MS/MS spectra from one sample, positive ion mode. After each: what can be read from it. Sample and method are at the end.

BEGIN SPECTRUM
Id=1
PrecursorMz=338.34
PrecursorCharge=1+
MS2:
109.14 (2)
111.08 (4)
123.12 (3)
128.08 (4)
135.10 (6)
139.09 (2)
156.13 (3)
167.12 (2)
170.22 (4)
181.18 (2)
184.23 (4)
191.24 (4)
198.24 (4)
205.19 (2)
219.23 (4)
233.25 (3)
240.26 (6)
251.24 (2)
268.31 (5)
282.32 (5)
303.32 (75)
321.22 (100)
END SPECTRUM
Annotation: The ion is C22H44NO+. This scan alone may not settle the call. Eluted at 39.8 min. CE 35.

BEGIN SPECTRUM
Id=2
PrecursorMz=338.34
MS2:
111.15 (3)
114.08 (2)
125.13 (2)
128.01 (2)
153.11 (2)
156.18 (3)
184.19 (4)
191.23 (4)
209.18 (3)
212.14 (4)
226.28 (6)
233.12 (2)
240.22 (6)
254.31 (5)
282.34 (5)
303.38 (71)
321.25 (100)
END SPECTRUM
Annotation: The ion is C22H44NO+. This scan alone may not settle the call. Eluted at 39.8 min. CE 35.

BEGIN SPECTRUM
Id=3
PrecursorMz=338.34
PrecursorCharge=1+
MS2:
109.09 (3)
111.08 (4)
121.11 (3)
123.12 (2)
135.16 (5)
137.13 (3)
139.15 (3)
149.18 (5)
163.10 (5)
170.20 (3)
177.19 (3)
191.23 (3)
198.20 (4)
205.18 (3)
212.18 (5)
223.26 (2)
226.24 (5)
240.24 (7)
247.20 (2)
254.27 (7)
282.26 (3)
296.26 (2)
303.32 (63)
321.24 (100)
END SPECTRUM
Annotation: The ion is C22H44NO+. This scan alone may not settle the call. Eluted at 39.8 min. CE 35.

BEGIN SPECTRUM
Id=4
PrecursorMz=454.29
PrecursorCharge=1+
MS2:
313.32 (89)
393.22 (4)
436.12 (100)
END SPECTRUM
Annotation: Best ion formula, uncertain: C21H45NO7P+. This scan alone may not settle the call. Eluted at 39.9 min. CE 35.

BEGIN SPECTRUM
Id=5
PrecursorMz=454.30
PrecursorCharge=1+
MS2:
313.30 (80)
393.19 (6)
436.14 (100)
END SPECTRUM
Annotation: Best ion formula, uncertain: C21H45NO7P+. Eluted at 39.9 min. CE 35.

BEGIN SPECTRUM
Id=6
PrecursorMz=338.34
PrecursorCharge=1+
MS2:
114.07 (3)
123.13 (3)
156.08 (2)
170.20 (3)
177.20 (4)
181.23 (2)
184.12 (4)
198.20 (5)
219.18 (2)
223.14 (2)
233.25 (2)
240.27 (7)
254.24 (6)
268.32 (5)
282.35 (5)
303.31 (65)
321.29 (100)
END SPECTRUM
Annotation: The ion is C22H44NO+. This scan alone may not settle the call. Eluted at 39.9 min. CE 35.

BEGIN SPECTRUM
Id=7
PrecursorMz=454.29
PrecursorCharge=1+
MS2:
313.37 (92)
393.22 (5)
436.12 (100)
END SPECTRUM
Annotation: Best ion formula, uncertain: C21H45NO7P+. This scan alone may not settle the call. Eluted at 39.9 min. CE 35.

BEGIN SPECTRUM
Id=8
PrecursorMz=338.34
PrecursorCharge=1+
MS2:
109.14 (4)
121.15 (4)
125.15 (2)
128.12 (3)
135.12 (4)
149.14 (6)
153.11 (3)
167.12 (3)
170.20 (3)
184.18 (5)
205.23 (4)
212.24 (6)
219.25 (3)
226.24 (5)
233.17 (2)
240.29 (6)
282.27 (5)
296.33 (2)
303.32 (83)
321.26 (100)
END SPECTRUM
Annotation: The ion is C22H44NO+. This scan alone may not settle the call. Eluted at 39.9 min. CE 35.

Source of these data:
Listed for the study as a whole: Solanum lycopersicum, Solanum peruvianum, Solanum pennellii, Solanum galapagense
Acquired on: LTQ-FT (Thermo Fisher Scientific)
Sample: tissue: fruit; cultivar: LA1777; organism: Solanum habrochaites
Title: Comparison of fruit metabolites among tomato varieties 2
